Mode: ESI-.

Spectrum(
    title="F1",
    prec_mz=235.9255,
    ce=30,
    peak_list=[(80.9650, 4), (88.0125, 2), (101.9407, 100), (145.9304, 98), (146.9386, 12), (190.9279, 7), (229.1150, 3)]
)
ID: Reads as inorganic or metal-containing ion. Elutes at 3.3 min.

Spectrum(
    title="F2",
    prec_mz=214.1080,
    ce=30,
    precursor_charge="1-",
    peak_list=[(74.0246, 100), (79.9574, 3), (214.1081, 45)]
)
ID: C10H16NO4-; most likely C10H17NO4 as [M-H]-. No structure assigned. Likely class: Carboxylic acids and derivatives. Elutes at 3.3 min.

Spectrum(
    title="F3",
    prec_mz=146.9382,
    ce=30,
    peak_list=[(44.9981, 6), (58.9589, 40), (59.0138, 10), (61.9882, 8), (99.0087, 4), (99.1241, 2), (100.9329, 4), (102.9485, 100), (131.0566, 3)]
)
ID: Likely iron adduct ion: FeC2H3O4-. Elutes at 3.3 min.

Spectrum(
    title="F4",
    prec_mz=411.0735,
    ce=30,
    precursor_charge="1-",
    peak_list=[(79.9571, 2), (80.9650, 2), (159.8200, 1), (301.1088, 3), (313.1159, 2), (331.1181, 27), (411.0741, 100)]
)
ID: Precursor loses SO3 to 331.1181. C18H19O9S-; most likely C18H20O9S as [M-H]-. No structure assigned. Elutes at 3.3 min.
Structure candidates for C18H20O9S [M-H]-, most likely first: COc1ccc(C2Oc3cc(OS(=O)(=O)O)cc(OC)c3CC2O)cc1OC (0.08) | O=C(O)CCc1ccc(OS(=O)(=O)O)c(-c2cc(CC(O)CO)ccc2O)c1 (in silico) (0.05) | O=S(=O)(O)Oc1cc(C2Oc3c(O)cc(CCCO)cc3C2CO)ccc1O (in silico) (0.03) | other (0.84)

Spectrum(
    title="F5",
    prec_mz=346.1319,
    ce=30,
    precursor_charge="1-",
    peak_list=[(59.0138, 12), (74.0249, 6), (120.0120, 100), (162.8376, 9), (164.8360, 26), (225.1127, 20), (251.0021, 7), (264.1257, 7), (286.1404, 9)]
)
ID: Candidate ion formulas, none certain: C15H24NO6S- (score 0.49, explains 55%). Elutes at 3.3 min.

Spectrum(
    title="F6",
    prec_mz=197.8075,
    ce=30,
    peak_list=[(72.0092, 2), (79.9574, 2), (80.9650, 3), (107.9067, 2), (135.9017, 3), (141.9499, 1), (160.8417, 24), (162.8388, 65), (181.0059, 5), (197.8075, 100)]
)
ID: Reads as inorganic or metal-containing ion. Elutes at 3.3 min.

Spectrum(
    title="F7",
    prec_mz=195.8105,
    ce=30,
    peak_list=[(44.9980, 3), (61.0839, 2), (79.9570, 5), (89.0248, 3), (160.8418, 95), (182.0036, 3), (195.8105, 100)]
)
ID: Reads as inorganic or metal-containing ion. Elutes at 3.3 min.

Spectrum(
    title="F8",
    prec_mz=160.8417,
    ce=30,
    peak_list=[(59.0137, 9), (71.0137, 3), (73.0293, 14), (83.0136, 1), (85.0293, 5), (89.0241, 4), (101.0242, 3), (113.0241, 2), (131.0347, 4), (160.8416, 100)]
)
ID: No confident match or formula. Elutes at 3.3 min.

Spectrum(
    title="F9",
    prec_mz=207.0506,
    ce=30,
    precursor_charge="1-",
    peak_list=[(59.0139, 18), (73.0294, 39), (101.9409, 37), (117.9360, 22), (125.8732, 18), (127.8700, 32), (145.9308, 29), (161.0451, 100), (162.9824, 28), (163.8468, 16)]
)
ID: Precursor loses CH2O2 to 161.0451. The ion is C7H11O7-. Much of the strong signal is not assigned to this ion. Elutes at 3.3 min.

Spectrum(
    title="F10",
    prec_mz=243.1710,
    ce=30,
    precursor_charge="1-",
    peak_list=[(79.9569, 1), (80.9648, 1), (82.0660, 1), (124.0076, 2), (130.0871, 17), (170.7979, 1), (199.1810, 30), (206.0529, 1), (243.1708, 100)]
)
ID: Precursor loses CO2 to 199.1810. Assigned ions: 199.1810 C11H23N2O-, 130.0871 C6H12NO2-. Tentatively Leucylleucine, CC(C)CC(N)C(=O)NC(CC(C)C)C(=O)O or a related isomer (C12H24N2O3, [M-H]-). Likely class: Carboxylic acids and derivatives. Elutes at 3.3 min.
Structure candidates for C12H24N2O3 [M-H]-, most likely first: Leucylleucine, CC(C)CC(N)C(=O)NC(CC(C)C)C(=O)O (0.17) | H-Leu-Ile-OH, CCC(C)C(NC(=O)C(N)CC(C)C)C(=O)O (0.07) | H-Ile-Leu-OH, CCC(C)C(N)C(=O)NC(CC(C)C)C(=O)O (0.04) | Isoleucylisoleucine, CCC(C)C(N)C(=O)NC(C(=O)O)C(C)CC (0.04) | other (0.68)

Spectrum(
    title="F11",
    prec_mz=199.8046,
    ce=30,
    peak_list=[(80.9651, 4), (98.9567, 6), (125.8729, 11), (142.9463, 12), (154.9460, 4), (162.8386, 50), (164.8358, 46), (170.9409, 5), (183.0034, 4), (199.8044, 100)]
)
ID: Reads as inorganic or metal-containing ion. Elutes at 3.3 min.

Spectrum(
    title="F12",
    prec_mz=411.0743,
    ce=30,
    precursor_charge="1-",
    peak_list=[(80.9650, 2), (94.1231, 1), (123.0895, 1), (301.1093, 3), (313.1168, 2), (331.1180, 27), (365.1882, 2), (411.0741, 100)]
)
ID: Precursor loses SO3 to 331.1180. Fragments: 331.1180 C18H19O6-, 80.9650 HO3S-. C18H19O9S-; most likely C18H20O9S as [M-H]-. No structure assigned. Elutes at 3.3 min.
Structure candidates for C18H20O9S [M-H]-, most likely first: COc1ccc(C2Oc3cc(OS(=O)(=O)O)cc(OC)c3CC2O)cc1OC (0.08) | O=C(O)CCc1ccc(OS(=O)(=O)O)c(-c2cc(CC(O)CO)ccc2O)c1 (in silico) (0.05) | O=S(=O)(O)Oc1cc(C2Oc3c(O)cc(CCCO)cc3C2CO)ccc1O (in silico) (0.03) | other (0.84)

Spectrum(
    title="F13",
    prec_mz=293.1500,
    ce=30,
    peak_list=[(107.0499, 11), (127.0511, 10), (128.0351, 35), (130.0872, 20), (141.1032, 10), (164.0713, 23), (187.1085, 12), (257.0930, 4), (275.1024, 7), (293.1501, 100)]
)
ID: C15H21N2O4-; most likely C15H22N2O4 as [M-H]-. No structure assigned. The spectrum may be mixed. Elutes at 3.3 min.
Structure candidates for C15H22N2O4 [M-H]-, most likely first: H-Tyr-Leu-OH, CC(C)CC(NC(=O)C(N)Cc1ccc(O)cc1)C(=O)O (0.13) | H-Tyr-Ile-OH, CCC(C)C(NC(=O)C(N)Cc1ccc(O)cc1)C(=O)O (0.07) | other (0.80)

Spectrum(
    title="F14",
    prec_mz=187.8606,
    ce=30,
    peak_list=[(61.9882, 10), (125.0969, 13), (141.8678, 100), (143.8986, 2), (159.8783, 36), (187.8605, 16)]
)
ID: Reads as inorganic or metal-containing ion. Elutes at 3.3 min.

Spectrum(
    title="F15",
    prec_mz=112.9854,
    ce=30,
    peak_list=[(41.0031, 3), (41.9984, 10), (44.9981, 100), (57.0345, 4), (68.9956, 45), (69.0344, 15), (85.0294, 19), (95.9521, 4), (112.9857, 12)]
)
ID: Precursor loses CO2 to 68.9956. C2F3O2-; most likely C2HF3O2 as [M-H]-. No structure assigned. Much of the strong signal is not assigned to this ion. Elutes at 3.3 min.

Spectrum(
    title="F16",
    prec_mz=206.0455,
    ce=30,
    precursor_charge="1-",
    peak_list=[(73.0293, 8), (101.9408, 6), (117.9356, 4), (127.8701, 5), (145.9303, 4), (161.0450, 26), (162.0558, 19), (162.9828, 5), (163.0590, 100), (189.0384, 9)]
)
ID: Precursor loses CO2 to 162.0558. Tentative composition C10H8NO4-. Much of the strong signal is not assigned to this ion. Elutes at 3.4 min.

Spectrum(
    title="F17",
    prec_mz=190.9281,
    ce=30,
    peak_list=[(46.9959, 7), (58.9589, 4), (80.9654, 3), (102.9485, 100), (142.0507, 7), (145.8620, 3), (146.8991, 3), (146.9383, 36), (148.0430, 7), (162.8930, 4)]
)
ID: Reads as inorganic or metal-containing ion. Elutes at 3.4 min.

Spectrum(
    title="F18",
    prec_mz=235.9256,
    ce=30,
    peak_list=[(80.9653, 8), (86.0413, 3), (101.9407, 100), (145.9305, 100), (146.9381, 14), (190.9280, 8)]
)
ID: Reads as inorganic or metal-containing ion. Elutes at 3.4 min.

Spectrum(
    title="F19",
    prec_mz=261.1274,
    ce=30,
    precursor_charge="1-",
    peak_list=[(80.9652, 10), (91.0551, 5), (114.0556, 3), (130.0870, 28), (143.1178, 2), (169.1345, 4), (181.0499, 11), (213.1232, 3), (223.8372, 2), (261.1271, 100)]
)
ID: Tentatively Leu-met, CSCCC(NC(=O)C(N)CC(C)C)C(=O)O or a related isomer (C11H22N2O3S, [M-H]-). Likely class: Carboxylic acids and derivatives. A better scan would help confirm this. Elutes at 3.4 min.
Structure candidates for C11H22N2O3S [M-H]-, most likely first: H-Ile-Met-OH, CCC(C)C(N)C(=O)NC(CCSC)C(=O)O (0.16) | Leu-met, CSCCC(NC(=O)C(N)CC(C)C)C(=O)O (0.16) | other (0.68)

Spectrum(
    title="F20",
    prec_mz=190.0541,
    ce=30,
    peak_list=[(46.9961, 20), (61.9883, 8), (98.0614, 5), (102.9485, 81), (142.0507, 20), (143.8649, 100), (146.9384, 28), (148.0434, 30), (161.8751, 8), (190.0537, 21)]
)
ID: Precursor loses C2H2O to 148.0434. The ion is C7H12NO3S-. Much of the strong signal is not assigned to this ion. The spectrum may be mixed. Elutes at 3.4 min.

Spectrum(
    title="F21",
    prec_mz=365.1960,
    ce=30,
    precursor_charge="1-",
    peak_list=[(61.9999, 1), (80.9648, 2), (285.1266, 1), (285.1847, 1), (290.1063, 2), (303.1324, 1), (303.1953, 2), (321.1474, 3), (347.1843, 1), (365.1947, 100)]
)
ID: Tentative composition C20H29O6-. Elutes at 3.4 min.

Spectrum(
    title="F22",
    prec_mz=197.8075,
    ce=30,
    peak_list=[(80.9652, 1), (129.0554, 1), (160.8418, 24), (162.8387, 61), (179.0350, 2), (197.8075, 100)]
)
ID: Reads as inorganic or metal-containing ion. Elutes at 3.4 min.

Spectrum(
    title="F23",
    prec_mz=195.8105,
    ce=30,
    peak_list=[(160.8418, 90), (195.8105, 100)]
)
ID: Reads as inorganic or metal-containing ion. Elutes at 3.4 min.

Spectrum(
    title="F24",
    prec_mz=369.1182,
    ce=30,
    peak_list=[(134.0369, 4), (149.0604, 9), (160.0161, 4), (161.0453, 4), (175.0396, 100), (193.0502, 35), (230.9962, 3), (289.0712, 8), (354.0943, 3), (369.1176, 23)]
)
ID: Tentatively COc1cc(C=CC(=O)OCC2OC(OC)C(O)C(O)C2O)ccc1O or a related isomer (C17H22O9, [M-H]-). Likely class: Cinnamic acids and derivatives. Elutes at 3.4 min.
Structure candidates for C17H22O9 [M-H]-, most likely first: COc1cc(C=CC(=O)OCC2OC(OC)C(O)C(O)C2O)ccc1O (0.38) | COc1cc(C=CC(=O)OC2C(O)C(O)C(O)C(O)C2OC)ccc1O (in silico) (0.04) | other (0.58)

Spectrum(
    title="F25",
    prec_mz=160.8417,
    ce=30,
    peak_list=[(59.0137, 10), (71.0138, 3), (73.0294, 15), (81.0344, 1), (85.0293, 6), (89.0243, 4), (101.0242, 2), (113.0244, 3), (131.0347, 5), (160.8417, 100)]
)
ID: Not annotated. Elutes at 3.4 min.

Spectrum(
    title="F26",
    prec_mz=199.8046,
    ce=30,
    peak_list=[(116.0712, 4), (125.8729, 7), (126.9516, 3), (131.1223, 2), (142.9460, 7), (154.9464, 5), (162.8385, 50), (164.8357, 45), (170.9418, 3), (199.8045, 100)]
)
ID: Reads as inorganic or metal-containing ion. Elutes at 3.4 min.

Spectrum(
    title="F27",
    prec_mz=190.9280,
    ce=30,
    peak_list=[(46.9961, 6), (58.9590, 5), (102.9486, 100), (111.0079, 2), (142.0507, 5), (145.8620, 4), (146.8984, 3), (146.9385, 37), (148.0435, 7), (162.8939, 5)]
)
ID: Reads as inorganic or metal-containing ion. Elutes at 3.4 min.

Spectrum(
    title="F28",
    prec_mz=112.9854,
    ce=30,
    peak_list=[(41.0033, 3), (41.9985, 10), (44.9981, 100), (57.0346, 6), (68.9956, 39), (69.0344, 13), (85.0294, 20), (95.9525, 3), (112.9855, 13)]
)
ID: Precursor loses CO2 to 68.9956. C2F3O2-; most likely C2HF3O2 as [M-H]-. No structure assigned. Much of the strong signal is not assigned to this ion. Elutes at 3.4 min.

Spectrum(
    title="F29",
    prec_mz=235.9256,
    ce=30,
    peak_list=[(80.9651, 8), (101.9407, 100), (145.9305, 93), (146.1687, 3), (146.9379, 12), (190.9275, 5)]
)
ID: Reads as inorganic or metal-containing ion. Elutes at 3.4 min.

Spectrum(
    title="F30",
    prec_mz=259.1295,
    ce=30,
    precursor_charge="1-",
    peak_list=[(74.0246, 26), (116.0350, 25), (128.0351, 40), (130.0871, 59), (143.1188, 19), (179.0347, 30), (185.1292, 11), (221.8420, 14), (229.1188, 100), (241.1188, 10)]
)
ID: Precursor loses CH2O to 229.1188, C2H2O3 to 185.1292, C5H7NO3 to 130.0871. The ion is C11H19N2O5-. Likely class: Carboxylic acids and derivatives. A better scan would help confirm this. Elutes at 3.4 min.

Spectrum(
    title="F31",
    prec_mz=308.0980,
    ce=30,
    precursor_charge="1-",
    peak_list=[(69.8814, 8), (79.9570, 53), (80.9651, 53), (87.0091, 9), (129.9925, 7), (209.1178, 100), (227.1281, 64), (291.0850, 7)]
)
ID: No confident match or formula. Elutes at 3.5 min.

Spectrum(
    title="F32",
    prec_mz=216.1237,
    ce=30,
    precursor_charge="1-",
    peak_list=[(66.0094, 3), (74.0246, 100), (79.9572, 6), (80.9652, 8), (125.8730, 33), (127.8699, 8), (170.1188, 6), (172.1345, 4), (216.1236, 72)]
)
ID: The ion is C10H18NO4-. Likely class: Carboxylic acids and derivatives. A better scan would help confirm this. Elutes at 3.5 min.

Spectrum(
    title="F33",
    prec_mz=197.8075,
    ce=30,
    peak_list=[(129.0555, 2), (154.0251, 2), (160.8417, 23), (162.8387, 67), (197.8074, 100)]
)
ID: Reads as inorganic or metal-containing ion. A better scan would help confirm this. Elutes at 3.5 min.

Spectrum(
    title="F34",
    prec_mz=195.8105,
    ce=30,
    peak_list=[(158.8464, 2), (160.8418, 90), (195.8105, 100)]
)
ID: Reads as inorganic or metal-containing ion. Elutes at 3.5 min.

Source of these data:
Species: Mus musculus
Mass spectrometer: Thermo Orbitrap Exploris 120
Time: 8 weeks
Strain: C57BL/6J
Dose: 12 mg/kg
Extract: 80% methanol-water
Material: ileal contents
Treatment: sodium fluoride (gavage)
Dataset: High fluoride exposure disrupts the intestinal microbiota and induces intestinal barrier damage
